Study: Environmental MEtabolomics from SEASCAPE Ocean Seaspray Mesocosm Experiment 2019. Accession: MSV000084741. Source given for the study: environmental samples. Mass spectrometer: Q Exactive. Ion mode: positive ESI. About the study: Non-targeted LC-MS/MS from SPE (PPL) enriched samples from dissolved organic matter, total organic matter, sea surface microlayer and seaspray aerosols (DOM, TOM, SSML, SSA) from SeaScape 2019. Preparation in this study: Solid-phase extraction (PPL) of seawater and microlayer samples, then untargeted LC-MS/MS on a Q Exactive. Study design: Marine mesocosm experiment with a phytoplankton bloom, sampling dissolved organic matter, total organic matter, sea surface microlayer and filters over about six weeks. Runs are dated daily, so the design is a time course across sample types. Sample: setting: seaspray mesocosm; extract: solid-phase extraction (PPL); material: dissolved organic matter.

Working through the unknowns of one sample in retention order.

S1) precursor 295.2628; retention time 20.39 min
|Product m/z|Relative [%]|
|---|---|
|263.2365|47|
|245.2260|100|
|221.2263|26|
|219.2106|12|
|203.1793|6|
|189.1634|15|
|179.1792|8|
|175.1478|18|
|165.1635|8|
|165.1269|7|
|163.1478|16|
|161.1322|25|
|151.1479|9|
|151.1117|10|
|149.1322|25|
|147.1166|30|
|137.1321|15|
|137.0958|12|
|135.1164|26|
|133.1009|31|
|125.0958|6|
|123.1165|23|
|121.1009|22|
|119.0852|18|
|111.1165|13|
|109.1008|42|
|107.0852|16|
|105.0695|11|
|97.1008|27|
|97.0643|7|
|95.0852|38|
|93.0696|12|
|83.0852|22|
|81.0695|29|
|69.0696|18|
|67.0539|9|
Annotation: The ion is C19H35O2+. Likely class: Fatty Acyls.
Assigned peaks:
263.2365: C18H31O+
245.2260: C18H29+
221.2263: C16H29+
219.2106: C16H27+
179.1792: C13H23+
165.1635: C12H21+
165.1269: C11H17O+
163.1478: C12H19+
161.1322: C12H17+
151.1479: C11H19+
151.1117: C10H15O+
149.1322: C11H17+
147.1166: C11H15+
137.1321: C10H17+
137.0958: C9H13O+
135.1164: C10H15+
133.1009: C10H13+
125.0958: C8H13O+
123.1165: C9H15+
121.1009: C9H13+
119.0852: C9H11+
111.1165: C8H15+
109.1008: C8H13+
107.0852: C8H11+
105.0695: C8H9+
97.1008: C7H13+
97.0643: C6H9O+
95.0852: C7H11+
93.0696: C7H9+
83.0852: C6H11+
81.0695: C6H9+
69.0696: C5H9+
67.0539: C5H7+

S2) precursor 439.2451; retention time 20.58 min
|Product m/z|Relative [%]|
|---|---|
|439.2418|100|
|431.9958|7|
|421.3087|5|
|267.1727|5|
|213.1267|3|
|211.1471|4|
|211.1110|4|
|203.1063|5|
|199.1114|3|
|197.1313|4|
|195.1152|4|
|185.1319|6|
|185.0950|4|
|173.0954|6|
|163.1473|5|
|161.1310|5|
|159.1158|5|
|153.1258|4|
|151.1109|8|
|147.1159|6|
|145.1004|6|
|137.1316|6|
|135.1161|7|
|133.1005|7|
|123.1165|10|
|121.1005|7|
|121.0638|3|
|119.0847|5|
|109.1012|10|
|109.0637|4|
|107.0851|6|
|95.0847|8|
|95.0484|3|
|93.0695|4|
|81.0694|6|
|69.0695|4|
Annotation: Best ion formula, uncertain: C25H36NaO5+. This scan alone may not settle the call.
Assigned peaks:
439.2418: C25H36NaO5+ precursor
213.1267: C15H17O+
211.1471: C16H19+
211.1110: C15H15O+
203.1063: C13H15O2+
199.1114: C14H15O+
197.1313: C15H17+
185.1319: C14H17+
185.0950: C13H13O+
173.0954: C12H13O+
163.1473: C12H19+
159.1158: C12H15+
151.1109: C10H15O+
147.1159: C11H15+
145.1004: C11H13+
137.1316: C10H17+
135.1161: C10H15+
133.1005: C10H13+
123.1165: C9H15+
121.1005: C9H13+
121.0638: C8H9O+
119.0847: C9H11+
109.1012: C8H13+
109.0637: C7H9O+
107.0851: C8H11+
95.0847: C7H11+
95.0484: C6H7O+
93.0695: C7H9+
81.0694: C6H9+
69.0695: C5H9+

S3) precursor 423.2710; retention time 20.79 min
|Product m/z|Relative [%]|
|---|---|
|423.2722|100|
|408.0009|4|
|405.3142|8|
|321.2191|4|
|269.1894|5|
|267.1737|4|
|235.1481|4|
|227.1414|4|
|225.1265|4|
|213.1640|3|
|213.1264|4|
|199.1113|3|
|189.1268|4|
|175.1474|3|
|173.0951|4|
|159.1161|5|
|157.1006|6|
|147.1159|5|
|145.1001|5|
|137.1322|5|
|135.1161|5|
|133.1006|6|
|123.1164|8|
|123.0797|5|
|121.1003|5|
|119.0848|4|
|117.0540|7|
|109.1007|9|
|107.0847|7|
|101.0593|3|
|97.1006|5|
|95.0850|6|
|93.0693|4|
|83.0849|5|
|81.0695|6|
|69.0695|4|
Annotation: Best ion formula, uncertain: C22H40NaO6+. This scan alone may not settle the call.
Assigned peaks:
423.2722: C22H40NaO6+ precursor
269.1894: C19H25O+
267.1737: C19H23O+
225.1265: C16H17O+
213.1640: C16H21+
213.1264: C15H17O+
199.1113: C14H15O+
189.1268: C13H17O+
175.1474: C13H19+
173.0951: C12H13O+
159.1161: C12H15+
157.1006: C12H13+
147.1159: C11H15+
145.1001: C11H13+
137.1322: C10H17+
135.1161: C10H15+
133.1006: C10H13+
123.1164: C9H15+
123.0797: C8H11O+
121.1003: C9H13+
119.0848: C9H11+
117.0540: C5H9O3+
109.1007: C8H13+
107.0847: C8H11+
101.0593: C5H9O2+
97.1006: C7H13+
95.0850: C7H11+
93.0693: C7H9+
83.0849: C6H11+
81.0695: C6H9+
69.0695: C5H9+
